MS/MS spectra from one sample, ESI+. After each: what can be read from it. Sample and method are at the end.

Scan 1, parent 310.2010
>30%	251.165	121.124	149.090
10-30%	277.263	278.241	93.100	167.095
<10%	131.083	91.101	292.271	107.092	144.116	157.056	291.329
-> Ion formula probably C15H29NNaO4+. Another ion of the same compound would help confirm this. Much of the strong signal is not assigned to this ion. Retention 10.4 min.

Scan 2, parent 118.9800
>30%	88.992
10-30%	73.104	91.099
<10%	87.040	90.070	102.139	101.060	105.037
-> Likely inorganic or metal-containing ion. This scan alone may not settle the call. Retention 10.4 min.

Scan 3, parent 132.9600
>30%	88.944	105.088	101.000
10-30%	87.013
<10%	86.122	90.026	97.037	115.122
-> Likely inorganic or metal-containing ion. This scan alone may not settle the call. Retention 10.4 min.

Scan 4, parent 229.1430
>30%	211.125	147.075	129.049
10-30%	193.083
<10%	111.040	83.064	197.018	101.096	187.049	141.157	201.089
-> Ion formula probably C12H21O4+. This scan alone may not settle the call. Much of the strong signal is not assigned to this ion. Retention 10.4 min.

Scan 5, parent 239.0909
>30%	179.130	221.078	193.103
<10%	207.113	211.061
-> Ion formula C12H15O5+; adduct and structure open. This scan alone may not settle the call. Much of the strong signal is not assigned to this ion. Retention 10.4 min.

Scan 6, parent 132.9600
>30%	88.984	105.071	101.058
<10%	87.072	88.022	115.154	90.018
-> Likely inorganic or metal-containing ion. This scan alone may not settle the call. Retention 10.4 min.

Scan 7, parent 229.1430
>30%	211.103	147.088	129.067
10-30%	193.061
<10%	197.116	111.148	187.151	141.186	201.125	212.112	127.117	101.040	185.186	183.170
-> Ion formula probably C12H21O4+. This scan alone may not settle the call. Much of the strong signal is not assigned to this ion. Retention 10.4 min.

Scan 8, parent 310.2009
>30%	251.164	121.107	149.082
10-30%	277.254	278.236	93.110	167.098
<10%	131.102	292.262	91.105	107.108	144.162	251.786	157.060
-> Ion formula probably C15H29NNaO4+. Another ion of the same compound would help confirm this. Retention 10.4 min.
Peak assignments: 149.082 = C6H13O4+

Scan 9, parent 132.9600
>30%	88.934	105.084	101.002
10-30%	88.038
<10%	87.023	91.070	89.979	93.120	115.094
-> Likely inorganic or metal-containing ion. This scan alone may not settle the call. Retention 10.4 min.

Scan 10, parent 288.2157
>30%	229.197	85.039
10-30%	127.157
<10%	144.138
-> Ion formula probably C15H30NO4+. This scan alone may not settle the call. Much of the strong signal is not assigned to this ion. Retention 10.4 min.

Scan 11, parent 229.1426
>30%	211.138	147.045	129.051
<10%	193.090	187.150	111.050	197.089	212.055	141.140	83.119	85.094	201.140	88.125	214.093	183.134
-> Ion formula probably C12H21O4+. This scan alone may not settle the call. Much of the strong signal is not assigned to this ion. Retention 10.4 min.

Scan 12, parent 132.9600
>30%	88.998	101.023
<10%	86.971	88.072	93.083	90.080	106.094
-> Likely inorganic or metal-containing ion. This scan alone may not settle the call. Retention 10.4 min.

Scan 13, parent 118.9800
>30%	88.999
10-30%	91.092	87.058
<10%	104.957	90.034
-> Likely inorganic or metal-containing ion. This scan alone may not settle the call. Retention 10.4 min.

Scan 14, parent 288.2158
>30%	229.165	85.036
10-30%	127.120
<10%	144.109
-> Ion formula probably C15H30NO4+. This scan alone may not settle the call. Retention 10.4 min.

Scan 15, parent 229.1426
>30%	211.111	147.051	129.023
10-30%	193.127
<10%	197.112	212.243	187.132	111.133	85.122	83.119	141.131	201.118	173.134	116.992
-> Ion formula probably C12H21O4+. This scan alone may not settle the call. Much of the strong signal is not assigned to this ion. Retention 10.4 min.

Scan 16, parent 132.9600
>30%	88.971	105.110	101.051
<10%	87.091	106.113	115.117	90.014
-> Likely inorganic or metal-containing ion. This scan alone may not settle the call. Retention 10.4 min.

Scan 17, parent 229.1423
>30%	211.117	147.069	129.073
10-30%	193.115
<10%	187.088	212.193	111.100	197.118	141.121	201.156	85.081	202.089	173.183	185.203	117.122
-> Ion formula probably C12H21O4+. This scan alone may not settle the call. Much of the strong signal is not assigned to this ion. Retention 10.4 min.

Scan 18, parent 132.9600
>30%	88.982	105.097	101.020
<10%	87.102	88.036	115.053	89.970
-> Likely inorganic or metal-containing ion. This scan alone may not settle the call. Retention 10.5 min.

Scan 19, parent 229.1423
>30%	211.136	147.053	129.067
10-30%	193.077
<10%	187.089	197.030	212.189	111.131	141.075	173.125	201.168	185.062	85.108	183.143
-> Ion formula probably C12H21O4+. This scan alone may not settle the call. Much of the strong signal is not assigned to this ion. Retention 10.5 min.

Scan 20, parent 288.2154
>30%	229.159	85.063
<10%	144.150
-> Ion formula probably C15H30NO4+. This scan alone may not settle the call. Much of the strong signal is not assigned to this ion. Retention 10.5 min.

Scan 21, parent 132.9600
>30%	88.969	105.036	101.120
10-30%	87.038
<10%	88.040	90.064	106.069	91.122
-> Likely inorganic or metal-containing ion. This scan alone may not settle the call. Retention 10.5 min.

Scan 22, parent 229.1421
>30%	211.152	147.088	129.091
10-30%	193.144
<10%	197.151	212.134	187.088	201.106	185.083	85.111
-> Ion formula probably C12H21O4+. This scan alone may not settle the call. Much of the strong signal is not assigned to this ion. Retention 10.5 min.

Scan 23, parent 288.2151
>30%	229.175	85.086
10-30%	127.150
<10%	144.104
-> Ion formula probably C15H30NO4+. This scan alone may not settle the call. Much of the strong signal is not assigned to this ion. Retention 10.5 min.

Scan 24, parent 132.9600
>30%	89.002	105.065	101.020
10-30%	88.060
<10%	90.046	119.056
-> Likely inorganic or metal-containing ion. This scan alone may not settle the call. Retention 10.5 min.

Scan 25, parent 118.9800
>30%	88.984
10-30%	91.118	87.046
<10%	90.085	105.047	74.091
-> Likely inorganic or metal-containing ion. This scan alone may not settle the call. Retention 10.5 min.

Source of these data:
Organism: Homo sapiens
Mass spectrometer: LTQ Orbitrap Velos (Thermo Scientific)
Preparation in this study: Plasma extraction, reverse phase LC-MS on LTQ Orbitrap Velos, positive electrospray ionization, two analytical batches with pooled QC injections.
Sample metadata: material: maternal plasma
Title: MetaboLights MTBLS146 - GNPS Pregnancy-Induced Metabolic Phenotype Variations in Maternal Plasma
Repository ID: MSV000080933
